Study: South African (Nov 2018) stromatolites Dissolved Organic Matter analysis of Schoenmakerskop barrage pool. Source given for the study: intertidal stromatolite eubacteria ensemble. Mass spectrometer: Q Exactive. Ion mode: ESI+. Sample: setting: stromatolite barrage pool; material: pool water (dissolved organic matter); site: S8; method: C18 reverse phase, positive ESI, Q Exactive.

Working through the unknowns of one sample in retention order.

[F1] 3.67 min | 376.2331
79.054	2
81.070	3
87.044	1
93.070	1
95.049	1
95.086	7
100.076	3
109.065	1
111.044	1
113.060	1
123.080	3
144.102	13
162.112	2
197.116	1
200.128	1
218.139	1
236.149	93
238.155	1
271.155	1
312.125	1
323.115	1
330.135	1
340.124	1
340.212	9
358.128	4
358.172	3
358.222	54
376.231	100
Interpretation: A weak lead: LDGTS 8:1;O, C18H33NO7, [M+H]+. Estimated probability 0.66.
Peaks:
- m/z 95.086 C7H11+
- m/z 144.102 C7H14NO2+
- m/z 236.149 C10H22NO5+
- m/z 340.212 C18H30NO5+ (loss of 2 H2O)
- m/z 358.222 C18H32NO6+ (loss of H2O)
- m/z 376.231 C18H34NO7+ precursor

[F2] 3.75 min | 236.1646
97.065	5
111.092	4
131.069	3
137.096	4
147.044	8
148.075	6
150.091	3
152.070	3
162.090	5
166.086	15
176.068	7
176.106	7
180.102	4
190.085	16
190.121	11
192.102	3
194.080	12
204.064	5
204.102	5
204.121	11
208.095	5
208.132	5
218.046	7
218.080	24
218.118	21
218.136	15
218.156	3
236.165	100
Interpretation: Best ion formula, uncertain: C14H22NO2+.

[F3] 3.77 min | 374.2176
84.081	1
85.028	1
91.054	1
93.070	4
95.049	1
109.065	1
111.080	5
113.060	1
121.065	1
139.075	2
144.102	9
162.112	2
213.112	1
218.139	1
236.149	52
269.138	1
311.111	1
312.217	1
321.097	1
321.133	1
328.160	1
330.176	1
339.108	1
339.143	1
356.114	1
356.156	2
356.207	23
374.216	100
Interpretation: A weak lead: LDGTS 8:2;O, C18H31NO7, [M+H]+. Estimated probability 0.54.
Peaks:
- m/z 93.070 C7H9+
- m/z 111.080 C7H11O+
- m/z 139.075 C8H11O2+
- m/z 144.102 C7H14NO2+
- m/z 236.149 C10H22NO5+
- m/z 356.207 C18H30NO6+ (loss of H2O)
- m/z 374.216 C18H32NO7+ precursor

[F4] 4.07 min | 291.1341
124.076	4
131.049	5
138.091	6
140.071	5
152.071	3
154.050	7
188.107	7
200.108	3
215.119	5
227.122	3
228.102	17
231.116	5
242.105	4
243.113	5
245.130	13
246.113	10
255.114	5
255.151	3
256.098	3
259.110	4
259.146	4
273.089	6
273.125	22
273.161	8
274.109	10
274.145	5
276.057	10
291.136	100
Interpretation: Neutral losses: CH3NO to 246.113. Low-mass fragments fit 154.050 C7H8NO3+, 152.071 C8H10NO2+, 140.071 C7H10NO2+, 138.091 C8H12NO+, 124.076 C7H10NO+.

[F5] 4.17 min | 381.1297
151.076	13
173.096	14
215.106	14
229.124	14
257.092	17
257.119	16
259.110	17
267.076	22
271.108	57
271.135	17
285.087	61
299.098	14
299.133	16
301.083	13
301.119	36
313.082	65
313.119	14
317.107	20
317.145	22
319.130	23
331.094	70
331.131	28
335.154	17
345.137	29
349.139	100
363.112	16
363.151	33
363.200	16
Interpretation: Ion formula C17H21N2O8+; adduct and structure open. This scan alone may not settle the call.

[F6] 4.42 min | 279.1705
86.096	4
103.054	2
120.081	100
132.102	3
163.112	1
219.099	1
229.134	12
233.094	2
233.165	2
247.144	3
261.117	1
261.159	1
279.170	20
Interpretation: Tentatively H-Phe-Leu-OH, CC(C)CC(NC(=O)C(N)Cc1ccccc1)C(=O)O or a related isomer (C15H22N2O3, [M+H]+). Likely class: Carboxylic acids and derivatives. Estimated probability 0.53.
Peaks:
- m/z 120.081 C8H10N+
- m/z 229.134 C14H17N2O+ (loss of CH6O2)
- m/z 279.170 C15H23N2O3+ precursor

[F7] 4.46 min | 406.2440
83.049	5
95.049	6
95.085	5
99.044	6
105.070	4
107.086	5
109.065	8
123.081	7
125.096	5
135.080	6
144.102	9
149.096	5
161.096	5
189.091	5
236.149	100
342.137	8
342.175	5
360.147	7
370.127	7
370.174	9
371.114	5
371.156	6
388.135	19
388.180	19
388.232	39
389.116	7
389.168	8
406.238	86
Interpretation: Neutral losses: H2O to 388.232. Tentative formulas, best first: C19H36NO8+ (55% of fragment height). Top candidate: [M+H]+ of C19H35NO8. Under C19H36NO8+: main product ions: 388.232 C19H34NO7+, 236.149 C10H22NO5+, 189.091 C12H13O2+, 161.096 C11H13O+, 149.096 C10H13O+, 144.102 C7H14NO2+, 135.080 C9H11O+, 125.096 C8H13O+, 123.081 C8H11O+, 109.065 C7H9O+, 107.086 C8H11+, 105.070 C8H9+, 99.044 C5H7O2+, 95.085 C7H11+, 95.049 C6H7O+, 83.049 C5H7O+.

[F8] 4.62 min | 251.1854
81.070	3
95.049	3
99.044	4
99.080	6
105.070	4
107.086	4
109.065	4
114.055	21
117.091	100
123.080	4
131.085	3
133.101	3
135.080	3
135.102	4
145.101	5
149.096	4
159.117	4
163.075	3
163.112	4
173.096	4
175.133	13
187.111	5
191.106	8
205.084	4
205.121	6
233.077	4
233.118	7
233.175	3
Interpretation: Low-mass fragments fit 117.091 C6H13O2+.

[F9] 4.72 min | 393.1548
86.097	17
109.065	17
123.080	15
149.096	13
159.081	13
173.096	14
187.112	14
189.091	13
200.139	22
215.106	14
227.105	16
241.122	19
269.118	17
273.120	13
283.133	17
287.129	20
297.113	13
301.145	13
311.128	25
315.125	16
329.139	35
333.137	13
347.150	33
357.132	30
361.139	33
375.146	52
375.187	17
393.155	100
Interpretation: Neutral losses: CH2O2 to 347.150, CH2O2 + H2O to 329.139. Low-mass fragments fit 149.096 C10H13O+, 123.080 C8H11O+, 109.065 C7H9O+, 86.097 C5H12N+. Commonly read as 86.097 (leucine or isoleucine immonium), though other structures fit.

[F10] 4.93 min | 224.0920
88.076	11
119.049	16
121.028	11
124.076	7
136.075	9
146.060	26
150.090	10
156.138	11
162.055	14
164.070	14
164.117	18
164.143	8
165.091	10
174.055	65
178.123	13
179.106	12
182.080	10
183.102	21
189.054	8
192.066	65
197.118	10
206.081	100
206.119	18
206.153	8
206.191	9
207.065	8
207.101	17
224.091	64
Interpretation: Likely formula C11H13NO4 ([M+H]+, ion C11H14NO4+). Estimated probability 0.89.
Candidates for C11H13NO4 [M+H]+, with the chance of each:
- COC(=O)C1=CNC2OCC3(O)C=CC1C23 (0.22)
- COC(=O)C(CO)N=Cc1ccc(O)cc1 (0.09)
- COC(=O)C(CO)N=Cc1ccccc1O (0.05)
- other (0.64)
Peaks:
- m/z 88.076 C4H10NO+
- m/z 119.049 C8H7O+
- m/z 121.028 C7H5O2+
- m/z 124.076 C7H10NO+
- m/z 136.075 C8H10NO+ (loss of C3H4O3)
- m/z 146.060 C9H8NO+ (loss of C2H6O3)
- m/z 162.055 C9H8NO2+ (loss of C2H6O2)
- m/z 164.070 C9H10NO2+ (loss of C2H4O2)
- m/z 165.091 C10H13O2+ (loss of CHNO2)
- m/z 174.055 C10H8NO2+ (loss of CH6O2)
- m/z 182.080 C9H12NO3+ (loss of C2H2O)
- m/z 189.054 C11H9O3+ (loss of H2O + NH3)
- m/z 192.066 C10H10NO3+ (loss of CH4O)
- m/z 206.081 C11H12NO3+ (loss of H2O)
- m/z 207.065 C11H11O4+ (loss of NH3)
- m/z 224.091 C11H14NO4+ precursor

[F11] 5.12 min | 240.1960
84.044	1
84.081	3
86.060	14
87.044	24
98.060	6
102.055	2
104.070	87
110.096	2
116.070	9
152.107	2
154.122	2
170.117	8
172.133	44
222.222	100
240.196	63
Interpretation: Likely formula C14H25NO2 ([M+H]+, ion C14H26NO2+). Estimated probability 0.85.
Candidates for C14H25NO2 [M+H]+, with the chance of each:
- CC(C)=CCN(CC=C(C)C)CCCC(=O)O (in silico) (0.14)
- other (0.86)
Peaks:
- m/z 86.060 C4H8NO+
- m/z 87.044 C4H7O2+
- m/z 98.060 C5H8NO+
- m/z 104.070 C4H10NO2+
- m/z 116.070 C5H10NO2+
- m/z 170.117 C9H16NO2+ (loss of C5H10)
- m/z 172.133 C9H18NO2+ (loss of C5H8)
- m/z 240.196 C14H26NO2+ precursor

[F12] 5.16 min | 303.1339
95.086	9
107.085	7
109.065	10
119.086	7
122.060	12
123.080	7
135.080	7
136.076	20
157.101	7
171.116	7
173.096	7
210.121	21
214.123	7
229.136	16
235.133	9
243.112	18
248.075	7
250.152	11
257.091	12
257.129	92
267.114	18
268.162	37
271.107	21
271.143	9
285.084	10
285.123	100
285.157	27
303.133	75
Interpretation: Best ion formula, uncertain: C16H19N2O4+. Estimated probability 0.71.
Peaks:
- m/z 95.086 C7H11+
- m/z 107.085 C8H11+
- m/z 109.065 C7H9O+
- m/z 119.086 C9H11+
- m/z 122.060 C7H8NO+
- m/z 123.080 C8H11O+
- m/z 135.080 C9H11O+
- m/z 136.076 C8H10NO+
- m/z 157.101 C12H13+
- m/z 171.116 C13H15+
- m/z 173.096 C12H13O+
- m/z 214.123 C14H16NO+ (loss of C2H3NO3)
- m/z 235.133 C14H19O3+ (loss of C2N2O)
- m/z 243.112 C14H15N2O2+ (loss of C2H4O2)
- m/z 257.129 C15H17N2O2+ (loss of CH2O2)
- m/z 271.107 C15H15N2O3+ (loss of CH4O)
- m/z 285.123 C16H17N2O3+ (loss of H2O)
- m/z 303.133 C16H19N2O4+ precursor

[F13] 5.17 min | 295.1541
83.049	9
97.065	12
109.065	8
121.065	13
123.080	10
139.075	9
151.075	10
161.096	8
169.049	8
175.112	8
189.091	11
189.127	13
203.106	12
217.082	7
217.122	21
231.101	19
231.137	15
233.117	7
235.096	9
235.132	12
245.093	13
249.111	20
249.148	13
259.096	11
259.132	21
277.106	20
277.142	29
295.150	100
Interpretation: Neutral losses: H2O to 277.142, 2 H2O to 259.132, C2H6O to 249.111, CH2O2 + H2O to 231.137. Low-mass fragments fit 169.049 C8H9O4+, 151.075 C9H11O2+, 139.075 C8H11O2+, 123.080 C8H11O+, 121.065 C8H9O+, 109.065 C7H9O+, 97.065 C6H9O+, 83.049 C5H7O+.

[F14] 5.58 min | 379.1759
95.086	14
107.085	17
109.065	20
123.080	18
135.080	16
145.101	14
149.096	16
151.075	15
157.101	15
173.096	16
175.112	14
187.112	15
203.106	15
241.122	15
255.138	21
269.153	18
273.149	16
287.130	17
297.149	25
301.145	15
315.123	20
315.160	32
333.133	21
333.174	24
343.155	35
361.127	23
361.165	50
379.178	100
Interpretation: Neutral losses: H2O to 361.165, 2 H2O to 343.155, C2H6O to 333.133, CH2O2 + H2O to 315.160. Low-mass fragments fit 157.101 C12H13+, 151.075 C9H11O2+, 149.096 C10H13O+, 145.101 C11H13+, 135.080 C9H11O+, 123.080 C8H11O+, 109.065 C7H9O+, 107.085 C8H11+, 95.086 C7H11+.

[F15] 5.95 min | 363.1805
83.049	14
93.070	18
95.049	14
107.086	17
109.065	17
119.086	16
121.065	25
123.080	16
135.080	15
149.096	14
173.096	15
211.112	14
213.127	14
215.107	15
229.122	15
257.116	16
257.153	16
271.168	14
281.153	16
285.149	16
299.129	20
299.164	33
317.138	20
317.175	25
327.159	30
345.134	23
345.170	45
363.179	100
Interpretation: Ion formula C20H27O6+; adduct and structure open. This scan alone may not settle the call. Estimated probability 0.98.
Peaks:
- m/z 83.049 C5H7O+
- m/z 93.070 C7H9+
- m/z 95.049 C6H7O+
- m/z 107.086 C8H11+
- m/z 109.065 C7H9O+
- m/z 119.086 C9H11+
- m/z 121.065 C8H9O+
- m/z 123.080 C8H11O+
- m/z 135.080 C9H11O+
- m/z 149.096 C10H13O+
- m/z 173.096 C12H13O+
- m/z 211.112 C15H15O+
- m/z 213.127 C15H17O+
- m/z 215.107 C14H15O2+
- m/z 229.122 C15H17O2+
- m/z 257.153 C17H21O2+
- m/z 271.168 C18H23O2+ (loss of C2H4O4)
- m/z 281.153 C19H21O2+ (loss of CH6O4)
- m/z 285.149 C18H21O3+ (loss of C2H6O3)
- m/z 299.129 C18H19O4+ (loss of C2H8O2)
- m/z 299.164 C19H23O3+ (loss of CH2O2 + H2O)
- m/z 317.138 C18H21O5+ (loss of C2H6O)
- m/z 317.175 C19H25O4+ (loss of CH2O2)
- m/z 327.159 C20H23O4+ (loss of 2 H2O)
- m/z 345.170 C20H25O5+ (loss of H2O)
- m/z 363.179 C20H27O6+ precursor

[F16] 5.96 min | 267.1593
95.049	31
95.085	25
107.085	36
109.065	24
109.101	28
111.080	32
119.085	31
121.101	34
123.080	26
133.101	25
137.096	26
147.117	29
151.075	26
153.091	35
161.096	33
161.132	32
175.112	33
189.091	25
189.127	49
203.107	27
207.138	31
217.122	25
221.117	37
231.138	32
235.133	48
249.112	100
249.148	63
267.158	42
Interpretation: Likely formula C15H22O4 ([M+H]+, ion C15H23O4+). Estimated probability 0.72.
Candidates, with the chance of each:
- CC1=COC2OC3(C)CCC4C(C)CCC1C24OO3 as [M+H]+ (0.14)
- Deoxyartemisinin, CC1CCC2C(C)C(=O)OC3OC4(C)CCC1C32O4 as [M+H]+ (0.04)
- Dihydroartemisinin, CC1CCC2C(C)C(O)OC3OC4(C)CCC1C32OO4 as [M+H-H2O]+ (0.04)
- other (0.78)
Peaks:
- m/z 95.049 C6H7O+
- m/z 95.085 C7H11+
- m/z 107.085 C8H11+
- m/z 109.065 C7H9O+
- m/z 109.101 C8H13+
- m/z 111.080 C7H11O+
- m/z 119.085 C9H11+
- m/z 123.080 C8H11O+
- m/z 137.096 C9H13O+
- m/z 147.117 C11H15+
- m/z 151.075 C9H11O2+
- m/z 153.091 C9H13O2+
- m/z 161.096 C11H13O+
- m/z 161.132 C12H17+
- m/z 175.112 C12H15O+ (loss of C3H8O3)
- m/z 189.091 C12H13O2+ (loss of C3H10O2)
- m/z 189.127 C13H17O+ (loss of C2H6O3)
- m/z 203.107 C13H15O2+ (loss of C2H8O2)
- m/z 207.138 C13H19O2+ (loss of C2H4O2)
- m/z 217.122 C14H17O2+ (loss of CH6O2)
- m/z 221.117 C13H17O3+ (loss of C2H6O)
- m/z 231.138 C15H19O2+ (loss of 2 H2O)
- m/z 235.133 C14H19O3+ (loss of CH4O)
- m/z 249.148 C15H21O3+ (loss of H2O)
- m/z 267.158 C15H23O4+ precursor

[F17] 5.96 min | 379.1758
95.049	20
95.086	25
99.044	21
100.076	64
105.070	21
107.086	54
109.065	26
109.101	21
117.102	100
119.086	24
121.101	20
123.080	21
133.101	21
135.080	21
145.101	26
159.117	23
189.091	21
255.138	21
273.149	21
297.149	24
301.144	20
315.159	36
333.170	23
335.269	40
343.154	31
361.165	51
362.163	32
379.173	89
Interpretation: Likely formula C20H26O7 ([M+H]+, ion C20H27O7+). Estimated probability 0.96.
Peaks:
- m/z 95.049 C6H7O+
- m/z 95.086 C7H11+
- m/z 99.044 C5H7O2+
- m/z 105.070 C8H9+
- m/z 107.086 C8H11+
- m/z 109.065 C7H9O+
- m/z 109.101 C8H13+
- m/z 119.086 C9H11+
- m/z 123.080 C8H11O+
- m/z 135.080 C9H11O+
- m/z 145.101 C11H13+
- m/z 159.117 C12H15+
- m/z 189.091 C12H13O2+
- m/z 255.138 C17H19O2+
- m/z 273.149 C17H21O3+
- m/z 297.149 C19H21O3+ (loss of CH6O4)
- m/z 301.144 C18H21O4+ (loss of C2H6O3)
- m/z 315.159 C19H23O4+ (loss of CH2O2 + H2O)
- m/z 333.170 C19H25O5+ (loss of CH2O2)
- m/z 343.154 C20H23O5+ (loss of 2 H2O)
- m/z 361.165 C20H25O6+ (loss of H2O)
- m/z 379.173 C20H27O7+ precursor

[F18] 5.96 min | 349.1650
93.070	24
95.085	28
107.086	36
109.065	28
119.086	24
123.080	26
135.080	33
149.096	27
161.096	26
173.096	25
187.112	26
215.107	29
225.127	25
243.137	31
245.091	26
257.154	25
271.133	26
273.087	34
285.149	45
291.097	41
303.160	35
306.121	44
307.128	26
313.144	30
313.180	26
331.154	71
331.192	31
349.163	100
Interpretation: Likely formula C19H24O6 ([M+H]+, ion C19H25O6+). Estimated probability 0.83.
Candidates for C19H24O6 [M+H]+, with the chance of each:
- Eurycomalactone, CC1=CC(=O)C(O)C2(C)C1CC(=O)C1(C)C3C(=O)OC(C3C)C(O)C12 (0.43)
- other (0.57)
Peaks:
- m/z 93.070 C7H9+
- m/z 95.085 C7H11+
- m/z 107.086 C8H11+
- m/z 109.065 C7H9O+
- m/z 119.086 C9H11+
- m/z 123.080 C8H11O+
- m/z 135.080 C9H11O+
- m/z 149.096 C10H13O+
- m/z 161.096 C11H13O+
- m/z 173.096 C12H13O+
- m/z 187.112 C13H15O+
- m/z 215.107 C14H15O2+
- m/z 225.127 C16H17O+
- m/z 243.137 C16H19O2+
- m/z 257.154 C17H21O2+ (loss of C2H4O4)
- m/z 271.133 C17H19O3+ (loss of C2H6O3)
- m/z 285.149 C18H21O3+ (loss of CH2O2 + H2O)
- m/z 303.160 C18H23O4+ (loss of CH2O2)
- m/z 313.144 C19H21O4+ (loss of 2 H2O)
- m/z 331.154 C19H23O5+ (loss of H2O)
- m/z 349.163 C19H25O6+ precursor

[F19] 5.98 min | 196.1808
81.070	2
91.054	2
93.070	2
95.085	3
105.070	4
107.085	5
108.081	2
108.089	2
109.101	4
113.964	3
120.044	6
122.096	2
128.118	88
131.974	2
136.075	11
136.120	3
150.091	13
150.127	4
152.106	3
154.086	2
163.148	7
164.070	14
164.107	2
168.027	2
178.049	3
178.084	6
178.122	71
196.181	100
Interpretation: Neutral losses: C5H8 to 128.118. Low-mass fragments fit 128.118 C6H14N3+, 107.085 C8H11+.
